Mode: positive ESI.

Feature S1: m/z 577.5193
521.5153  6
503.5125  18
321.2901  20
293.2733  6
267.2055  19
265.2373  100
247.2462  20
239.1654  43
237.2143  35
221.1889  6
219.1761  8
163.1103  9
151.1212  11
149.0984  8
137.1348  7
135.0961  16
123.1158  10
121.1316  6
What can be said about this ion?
Tentative composition C37H69O4+. This scan alone may not settle the call. Much of the strong signal is not assigned to this ion. RT = 17.3 min

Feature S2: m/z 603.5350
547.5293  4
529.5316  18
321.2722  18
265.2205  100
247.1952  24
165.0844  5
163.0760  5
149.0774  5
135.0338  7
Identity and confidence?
Tentative composition C39H71O4+. This scan alone may not settle the call. Much of the strong signal is not assigned to this ion. RT = 17.5 min

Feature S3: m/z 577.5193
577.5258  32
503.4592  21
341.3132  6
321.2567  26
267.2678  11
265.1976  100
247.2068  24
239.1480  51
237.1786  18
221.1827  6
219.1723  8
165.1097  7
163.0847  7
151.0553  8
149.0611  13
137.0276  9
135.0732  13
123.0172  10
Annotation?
Tentative composition C37H69O4+. This scan alone may not settle the call. RT = 17.5 min

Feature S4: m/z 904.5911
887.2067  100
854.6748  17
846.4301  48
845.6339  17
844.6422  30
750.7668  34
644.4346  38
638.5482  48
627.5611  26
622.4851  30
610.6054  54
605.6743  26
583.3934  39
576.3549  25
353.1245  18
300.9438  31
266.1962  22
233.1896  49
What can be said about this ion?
Tentative composition C47H87NO13P+. RT = 17.5 min

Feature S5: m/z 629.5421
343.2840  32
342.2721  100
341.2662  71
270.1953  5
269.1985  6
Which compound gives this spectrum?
Tentative composition C41H71O4+. The selected precursor is its M+2 isotope peak. RT = 17.6 min

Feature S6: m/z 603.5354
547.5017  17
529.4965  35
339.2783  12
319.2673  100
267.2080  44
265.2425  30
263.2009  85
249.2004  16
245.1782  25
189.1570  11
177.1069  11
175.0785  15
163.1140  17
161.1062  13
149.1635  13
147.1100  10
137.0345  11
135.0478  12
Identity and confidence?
Tentative composition C39H71O4+. Much of the strong signal is not assigned to this ion. RT = 17.8 min

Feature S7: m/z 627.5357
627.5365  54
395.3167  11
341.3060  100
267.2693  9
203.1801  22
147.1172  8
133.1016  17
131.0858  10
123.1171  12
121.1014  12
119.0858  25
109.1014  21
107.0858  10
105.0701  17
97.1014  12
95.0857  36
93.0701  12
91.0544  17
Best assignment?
Tentative composition C41H71O4+. RT = 17.8 min.
Peak formulas, by exact mass: 627.5365 precursor; 395.3167 C24H43O4+; 341.3060 C21H41O3+; 267.2693 C18H35O+; 203.1801 C15H23+; 147.1172 C11H15+; 133.1016 C10H13+; 131.0858 C10H11+; 123.1171 C9H15+; 121.1014 C9H13+; 119.0858 C9H11+; 109.1014 C8H13+; 107.0858 C8H11+; 105.0701 C8H9+; 97.1014 C7H13+; 95.0857 C7H11+; 93.0701 C7H9+; 91.0544 C7H7+

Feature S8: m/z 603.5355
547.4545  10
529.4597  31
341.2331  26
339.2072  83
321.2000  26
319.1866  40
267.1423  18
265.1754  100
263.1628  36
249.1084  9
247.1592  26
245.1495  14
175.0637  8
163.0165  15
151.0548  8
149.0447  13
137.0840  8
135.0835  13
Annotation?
Ion formula C39H71O4+; adduct and structure open. This scan alone may not settle the call. Much of the strong signal is not assigned to this ion. RT = 17.9 min

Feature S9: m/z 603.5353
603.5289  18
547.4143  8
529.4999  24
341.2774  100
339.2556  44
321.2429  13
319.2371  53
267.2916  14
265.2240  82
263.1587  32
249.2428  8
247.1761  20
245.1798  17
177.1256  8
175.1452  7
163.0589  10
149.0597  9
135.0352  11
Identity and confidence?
Tentative composition C39H71O4+. Much of the strong signal is not assigned to this ion. RT = 18.1 min

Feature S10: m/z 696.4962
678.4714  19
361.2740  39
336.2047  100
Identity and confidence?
Ion formula C39H71NO7P+; adduct and structure open. This scan alone may not settle the call. RT = 18.6 min

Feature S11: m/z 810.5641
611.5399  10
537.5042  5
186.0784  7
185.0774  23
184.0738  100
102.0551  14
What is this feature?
Ion C45H81NO9P+, likely [M+H]+ of C45H80NO9P; structure open. Confidence 0.81. RT = 19.0 min.
Peak formulas, by exact mass: 611.5399 C41H71O3+; 537.5042 C38H65O+; 184.0738 C5H15NO4P+; 102.0551 C4H8NO2+

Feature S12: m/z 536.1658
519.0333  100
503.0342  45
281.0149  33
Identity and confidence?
Likely siloxane background ion. This scan alone may not settle the call. Confidence 0.93. RT = 19.0 min

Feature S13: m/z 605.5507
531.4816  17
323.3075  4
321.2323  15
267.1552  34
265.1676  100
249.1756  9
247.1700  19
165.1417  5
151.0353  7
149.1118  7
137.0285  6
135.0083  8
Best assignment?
Ion formula C39H73O4+; adduct and structure open. This scan alone may not settle the call. Much of the strong signal is not assigned to this ion. RT = 19.3 min

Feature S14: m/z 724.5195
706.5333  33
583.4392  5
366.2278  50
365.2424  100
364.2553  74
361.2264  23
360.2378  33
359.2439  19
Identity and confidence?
Ion formula C41H73NO7P+; adduct and structure open. The selected precursor is its M+2 isotope peak. RT = 19.4 min

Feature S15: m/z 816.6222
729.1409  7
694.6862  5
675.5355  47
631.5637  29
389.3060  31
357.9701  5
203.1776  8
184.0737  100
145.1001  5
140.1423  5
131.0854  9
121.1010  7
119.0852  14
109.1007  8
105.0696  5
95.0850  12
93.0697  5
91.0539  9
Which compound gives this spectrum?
Fragments with one fitting formula: 131.0854 C10H11+, 121.1010 C9H13+, 119.0852 C9H11+, 105.0696 C8H9+, 93.0697 C7H9+, 91.0539 C7H7+. No formula scored well. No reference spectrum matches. RT = 19.4 min

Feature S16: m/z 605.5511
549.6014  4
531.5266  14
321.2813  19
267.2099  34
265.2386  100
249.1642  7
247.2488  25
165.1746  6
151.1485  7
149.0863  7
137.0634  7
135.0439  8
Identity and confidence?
Tentative composition C39H73O4+. Much of the strong signal is not assigned to this ion. RT = 19.4 min

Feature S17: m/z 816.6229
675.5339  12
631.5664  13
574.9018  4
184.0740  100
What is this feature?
Tentative composition C44H87N3O8P+. This ion alone may not settle the call. Confidence 0.82. RT = 19.6 min.
Peak formulas, by exact mass: 675.5339 C38H76O7P+; 631.5664 C41H75O4+; 184.0740 C5H15NO4P+

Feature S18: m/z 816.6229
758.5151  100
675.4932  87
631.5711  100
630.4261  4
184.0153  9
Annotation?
Tentative composition C44H87N3O8P+. This ion alone may not settle the call. RT = 19.6 min

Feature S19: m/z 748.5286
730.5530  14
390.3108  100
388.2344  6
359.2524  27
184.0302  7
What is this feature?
Tentative composition C43H75NO7P+. This scan alone may not settle the call. RT = 19.6 min

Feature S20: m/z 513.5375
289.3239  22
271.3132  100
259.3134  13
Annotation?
Likely inorganic or metal-containing ion. This scan alone may not settle the call. Confidence 0.78. RT = 20.1 min

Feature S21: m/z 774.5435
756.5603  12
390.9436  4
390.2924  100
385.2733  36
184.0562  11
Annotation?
Ion formula C45H77NO7P+; adduct and structure open. Likely class: Glycerophospholipids. This scan alone may not settle the call. Confidence 0.97. RT = 20.2 min

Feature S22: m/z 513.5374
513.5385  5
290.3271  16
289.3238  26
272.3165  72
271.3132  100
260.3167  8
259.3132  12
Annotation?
Likely inorganic or metal-containing ion. This scan alone may not settle the call. Confidence 0.78. RT = 20.2 min

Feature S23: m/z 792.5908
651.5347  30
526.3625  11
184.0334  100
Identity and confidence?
Tentative composition C46H83NO7P+. Much of the strong signal is not assigned to this ion. RT = 20.3 min

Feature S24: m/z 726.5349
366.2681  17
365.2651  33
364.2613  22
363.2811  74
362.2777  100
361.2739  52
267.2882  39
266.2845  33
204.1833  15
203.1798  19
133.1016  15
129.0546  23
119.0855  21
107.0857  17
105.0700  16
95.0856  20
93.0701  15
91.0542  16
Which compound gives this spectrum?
Ion formula C41H75NO7P+; adduct and structure open. Likely class: Glycerophospholipids. The selected precursor is its M+2 isotope peak. Confidence 0.92. RT = 20.6 min

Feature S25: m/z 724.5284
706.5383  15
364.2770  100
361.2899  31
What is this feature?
Tentative composition C41H75NO7P+. This scan alone may not settle the call. Confidence 0.71. RT = 20.7 min.
Peak formulas, by exact mass: 361.2899 C27H37+

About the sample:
Species: Homo sapiens
MS platform: LTQ Orbitrap Velos
Preparation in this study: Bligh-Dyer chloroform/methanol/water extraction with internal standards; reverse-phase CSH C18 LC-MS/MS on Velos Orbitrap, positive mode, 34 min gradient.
Strain: HEK293T-ACE2
Material: cells
Treatment: SARS-CoV-2 infection (USA-WA1/2020)
Title: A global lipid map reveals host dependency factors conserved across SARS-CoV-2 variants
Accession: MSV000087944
